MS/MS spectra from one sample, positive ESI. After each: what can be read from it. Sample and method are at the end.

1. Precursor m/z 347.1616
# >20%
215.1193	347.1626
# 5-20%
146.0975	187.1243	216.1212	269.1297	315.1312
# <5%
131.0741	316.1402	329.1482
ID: Likely formula C18H22N2O5 ([M+H]+, ion C18H23N2O5+). Elutes at 3.6 min.
Peaks: m/z 146.0975 C10H12N+; m/z 187.1243 C12H15N2+; m/z 215.1193 C13H15N2O+; m/z 269.1297 C16H17N2O2+ (C2H6O3 lost); m/z 347.1626 precursor

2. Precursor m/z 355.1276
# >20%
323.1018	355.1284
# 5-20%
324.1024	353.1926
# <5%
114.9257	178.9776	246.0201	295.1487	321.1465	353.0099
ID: Likely formula C17H20N2O5 ([M+Na]+, ion C17H20N2NaO5+). Another ion of the same compound would help confirm this. Elutes at 3.3 min.
Peaks: m/z 323.1018 C16H16N2NaO4+ (CH4O lost); m/z 355.1284 precursor

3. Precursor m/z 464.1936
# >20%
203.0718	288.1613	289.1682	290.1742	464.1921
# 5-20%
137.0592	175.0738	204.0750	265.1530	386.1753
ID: Likely formula C23H29NO9 ([M+H]+, ion C23H30NO9+). Likely class: Organooxygen compounds. Elutes at 3.6 min.
Peaks: m/z 203.0718 C12H11O3+; m/z 288.1613 C17H22NO3+; m/z 464.1921 precursor
Ranked candidates for C23H29NO9 [M+H]+: COc1cc(C=CC=CC(=O)N2CCCCC2)ccc1OC1OC(C(=O)O)C(O)C(O)C1O (in silico) 0.20; none of these 0.80

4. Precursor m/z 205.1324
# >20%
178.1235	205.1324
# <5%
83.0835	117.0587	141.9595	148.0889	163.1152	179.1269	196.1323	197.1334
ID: Composition C10H18N2NaO+; not identified further. A better scan would help confirm this. Elutes at 3.1 min.

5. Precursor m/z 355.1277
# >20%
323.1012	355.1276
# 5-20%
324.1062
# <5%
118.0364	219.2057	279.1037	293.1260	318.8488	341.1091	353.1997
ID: Likely formula C17H20N2O5 ([M+Na]+, ion C17H20N2NaO5+). Another ion of the same compound would help confirm this. Elutes at 3.4 min.
Peaks: m/z 293.1260 C16H18N2NaO2+ (CH2O3 lost); m/z 323.1012 C16H16N2NaO4+ (CH4O lost); m/z 355.1276 precursor

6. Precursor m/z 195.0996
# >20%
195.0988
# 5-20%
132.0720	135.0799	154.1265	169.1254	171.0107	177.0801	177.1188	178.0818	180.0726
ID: Best ion formula, uncertain: C6H15N2O5+. May be an in-source fragment. Elutes at 2.9 min.

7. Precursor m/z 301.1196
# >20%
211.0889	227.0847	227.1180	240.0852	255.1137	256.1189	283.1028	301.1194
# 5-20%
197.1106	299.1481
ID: Likely formula C16H16N2O4 ([M+H]+, ion C16H17N2O4+). Elutes at 3.3 min.

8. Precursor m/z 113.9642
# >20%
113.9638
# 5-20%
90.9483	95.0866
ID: Likely iron adduct ion: FeC2H4NO+. A better scan would help confirm this. Elutes at 3.1 min.

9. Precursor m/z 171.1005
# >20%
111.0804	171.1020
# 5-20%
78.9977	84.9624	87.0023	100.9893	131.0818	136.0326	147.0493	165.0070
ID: Precursor loses C2H4O2 to 111.0804. Fragments with one fitting formula: 131.0818 C5H11N2O2+. Elutes at 3.0 min.

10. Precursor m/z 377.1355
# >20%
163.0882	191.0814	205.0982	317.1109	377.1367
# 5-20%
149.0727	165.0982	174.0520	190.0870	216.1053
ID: Formula candidates: C19H22FN2O3S+, score 0.58. The first would be C19H21FN2O3S as [M+H]+. Elutes at 3.4 min.

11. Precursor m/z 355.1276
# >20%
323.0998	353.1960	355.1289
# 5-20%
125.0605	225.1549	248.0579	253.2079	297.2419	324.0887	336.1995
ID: Best ion formula, uncertain: C17H20N2NaO5+. A better scan would help confirm this. Elutes at 3.3 min.

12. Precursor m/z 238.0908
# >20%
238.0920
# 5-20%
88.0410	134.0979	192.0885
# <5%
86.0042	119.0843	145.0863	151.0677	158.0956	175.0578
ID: Composition C12H16NO2S+; not identified further. A better scan would help confirm this. Elutes at 3.0 min.

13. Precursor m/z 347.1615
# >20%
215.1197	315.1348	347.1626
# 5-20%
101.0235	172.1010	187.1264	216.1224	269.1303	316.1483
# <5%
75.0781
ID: Best ion formula, uncertain: C18H23N2O5+. A better scan would help confirm this. Elutes at 3.5 min.
Peaks: m/z 101.0235 C4H5O3+; m/z 215.1197 C13H15N2O+; m/z 269.1303 C16H17N2O2+ (C2H6O3 lost); m/z 315.1348 C17H19N2O4+ (CH4O lost); m/z 347.1626 precursor

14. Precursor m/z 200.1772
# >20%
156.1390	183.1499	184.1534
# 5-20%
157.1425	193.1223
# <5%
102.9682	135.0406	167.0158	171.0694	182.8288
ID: Likely formula C10H21N3O ([M+H]+, ion C10H22N3O+). A better scan would help confirm this. Elutes at 3.2 min.
Peaks: m/z 156.1390 C9H18NO+ (CH4N2 lost); m/z 183.1499 C10H19N2O+ (NH3 lost)

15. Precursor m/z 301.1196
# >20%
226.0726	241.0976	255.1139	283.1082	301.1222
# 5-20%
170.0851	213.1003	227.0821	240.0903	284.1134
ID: Likely formula C16H16N2O4 ([M+H]+, ion C16H17N2O4+). Elutes at 3.4 min.
Peaks: m/z 170.0851 C11H10N2+•; m/z 227.0821 C13H11N2O2+ (C3H6O2 lost); m/z 241.0976 C14H13N2O2+ (C2H4O2 lost); m/z 255.1139 C15H15N2O2+ (CH2O2 lost); m/z 283.1082 C16H15N2O3+ (H2O lost); m/z 301.1222 precursor

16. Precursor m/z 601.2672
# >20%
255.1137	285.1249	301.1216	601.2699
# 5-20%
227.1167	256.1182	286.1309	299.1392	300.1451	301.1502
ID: Likely formula C33H36N4O7 ([M+H]+, ion C33H37N4O7+). Likely class: Tetrapyrroles and derivatives. Elutes at 3.3 min.
Peaks: m/z 255.1137 C15H15N2O2+; m/z 285.1249 C16H17N2O3+; m/z 299.1392 C17H19N2O3+; m/z 300.1451 C14H22NO6+; m/z 301.1216 C16H17N2O4+; m/z 301.1502 C12H21N4O5+; m/z 601.2699 precursor

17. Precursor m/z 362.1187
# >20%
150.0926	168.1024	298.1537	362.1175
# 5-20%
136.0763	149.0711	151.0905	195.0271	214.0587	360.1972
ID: Tentatively Omeprazole sulfone, COc1ccc2nc(S(=O)(=O)Cc3ncc(C)c(OC)c3C)[nH]c2c1 (C17H19N3O4S, [M+H]+). Likely class: Benzimidazoles. Elutes at 3.4 min.
Peaks: m/z 136.0763 C8H10NO+; m/z 149.0711 C8H9N2O+; m/z 150.0926 C9H12NO+; m/z 168.1024 C9H14NO2+; m/z 195.0271 C13H7S+; m/z 214.0587 C12H10N2S+•; m/z 362.1175 precursor
Ranked candidates for C17H19N3O4S [M+H]+: Omeprazole sulfone, COc1ccc2nc(S(=O)(=O)Cc3ncc(C)c(OC)c3C)[nH]c2c1 0.58; COc1ccc2nc([S+]([O-])Cc3c(C)c(OC)c(C)c[n+]3[O-])[nH]c2c1 0.07; COc1c(C)cnc(CS(=O)(=O)c2nc3ccccc3n2OC)c1C 0.04; none of these 0.31

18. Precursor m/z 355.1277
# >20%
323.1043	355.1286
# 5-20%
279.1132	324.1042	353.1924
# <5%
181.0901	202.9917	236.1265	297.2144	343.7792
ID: Likely formula C17H20N2O5 ([M+Na]+, ion C17H20N2NaO5+). Another ion of the same compound would help confirm this. Elutes at 3.5 min.
Peaks: m/z 323.1043 C16H16N2NaO4+ (CH4O lost); m/z 355.1286 precursor

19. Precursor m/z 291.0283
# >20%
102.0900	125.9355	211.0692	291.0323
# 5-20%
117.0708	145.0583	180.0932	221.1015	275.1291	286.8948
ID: No confident match or formula. Elutes at 3.0 min.

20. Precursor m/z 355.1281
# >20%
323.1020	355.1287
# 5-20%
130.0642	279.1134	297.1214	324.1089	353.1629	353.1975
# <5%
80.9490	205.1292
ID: Likely formula C17H20N2O5 ([M+Na]+, ion C17H20N2NaO5+). Another ion of the same compound would help confirm this. Elutes at 3.4 min.
Peaks: m/z 130.0642 C7H9NNa+; m/z 297.1214 C15H18N2NaO3+ (C2H2O2 lost); m/z 323.1020 C16H16N2NaO4+ (CH4O lost); m/z 324.1089 C16H17N2NaO4+•; m/z 355.1287 precursor

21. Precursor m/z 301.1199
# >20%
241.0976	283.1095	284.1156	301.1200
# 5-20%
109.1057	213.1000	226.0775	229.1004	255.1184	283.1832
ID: Likely formula C16H16N2O4 ([M+H]+, ion C16H17N2O4+). Elutes at 3.4 min.
Peaks: m/z 241.0976 C14H13N2O2+ (C2H4O2 lost); m/z 283.1095 C16H15N2O3+ (H2O lost); m/z 301.1200 precursor

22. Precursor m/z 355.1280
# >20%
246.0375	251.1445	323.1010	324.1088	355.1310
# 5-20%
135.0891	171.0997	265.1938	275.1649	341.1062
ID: Best ion formula, uncertain: C17H20N2NaO5+. A better scan would help confirm this. Elutes at 3.5 min.

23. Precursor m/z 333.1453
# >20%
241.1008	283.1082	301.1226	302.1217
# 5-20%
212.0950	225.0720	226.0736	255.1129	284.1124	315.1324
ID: Composition C17H21N2O5+; not identified further. A better scan would help confirm this. Some main peaks are unassigned, so the spectrum may be mixed. Elutes at 3.4 min.

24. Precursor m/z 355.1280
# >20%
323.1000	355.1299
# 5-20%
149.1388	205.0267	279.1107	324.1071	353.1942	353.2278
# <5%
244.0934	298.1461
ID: Likely formula C17H20N2O5 ([M+Na]+, ion C17H20N2NaO5+). Another ion of the same compound would help confirm this. Elutes at 3.3 min.
Peaks: m/z 279.1107 C15H16N2NaO2+ (C2H4O3 lost); m/z 323.1000 C16H16N2NaO4+ (CH4O lost); m/z 355.1299 precursor

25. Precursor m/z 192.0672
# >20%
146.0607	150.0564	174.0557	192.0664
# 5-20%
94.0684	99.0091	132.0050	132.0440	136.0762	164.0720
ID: Likely formula C10H9NO3 ([M+H]+, ion C10H10NO3+). Elutes at 2.9 min.
Peaks: m/z 99.0091 C4H3O3+ (C6H7N lost); m/z 132.0440 C8H6NO+ (C2H4O2 lost); m/z 136.0762 C8H10NO+ (C2O2 lost); m/z 146.0607 C9H8NO+ (CH2O2 lost); m/z 150.0564 C8H8NO2+ (C2H2O lost); m/z 164.0720 C9H10NO2+ (CO lost); m/z 174.0557 C10H8NO2+ (H2O lost); m/z 192.0664 precursor

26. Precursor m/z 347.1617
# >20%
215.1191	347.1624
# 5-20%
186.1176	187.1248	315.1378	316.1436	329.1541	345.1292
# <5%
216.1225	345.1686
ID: Best ion formula, uncertain: C18H23N2O5+. A better scan would help confirm this. Elutes at 3.6 min.
Peaks: m/z 187.1248 C12H15N2+; m/z 215.1191 C13H15N2O+; m/z 315.1378 C17H19N2O4+ (CH4O lost); m/z 347.1624 precursor

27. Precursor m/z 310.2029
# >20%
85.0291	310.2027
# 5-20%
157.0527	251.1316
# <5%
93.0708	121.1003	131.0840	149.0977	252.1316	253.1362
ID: Likely formula C17H27NO4 ([M+H]+, ion C17H28NO4+). Likely class: Fatty Acyls. Elutes at 3.5 min.
Peaks: m/z 85.0291 C4H5O2+; m/z 93.0708 C7H9+; m/z 149.0977 C10H13O+; m/z 157.0527 C10H7NO+•; m/z 310.2027 precursor

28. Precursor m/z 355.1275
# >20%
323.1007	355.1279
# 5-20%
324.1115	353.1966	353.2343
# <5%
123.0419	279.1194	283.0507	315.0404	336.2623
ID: Best ion formula, uncertain: C17H20N2NaO5+. A better scan would help confirm this. Elutes at 3.4 min.
Peaks: m/z 323.1007 C16H16N2NaO4+ (CH4O lost); m/z 324.1115 C16H17N2NaO4+•; m/z 355.1279 precursor

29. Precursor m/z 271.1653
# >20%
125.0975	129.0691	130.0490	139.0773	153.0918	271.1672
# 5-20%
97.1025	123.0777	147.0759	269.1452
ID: Composition C13H23N2O4+; not identified further. A better scan would help confirm this. Elutes at 3.0 min.

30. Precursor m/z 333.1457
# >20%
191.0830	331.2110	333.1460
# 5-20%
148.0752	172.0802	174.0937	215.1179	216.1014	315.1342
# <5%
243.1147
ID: Likely formula C17H20N2O5 ([M+H]+, ion C17H21N2O5+). A better scan would help confirm this. Elutes at 3.2 min.
Peaks: m/z 191.0830 C10H11N2O2+; m/z 215.1179 C13H15N2O+; m/z 243.1147 C14H15N2O2+ (C3H6O3 lost); m/z 315.1342 C17H19N2O4+ (H2O lost); m/z 333.1460 precursor

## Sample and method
Sample origin: Homo sapiens
MS platform: maXis 4G
Preparation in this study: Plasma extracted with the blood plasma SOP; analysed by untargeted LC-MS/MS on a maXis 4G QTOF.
Clinical group: healthy
Material: blood plasma
Project: Nobel twin study blood plasma
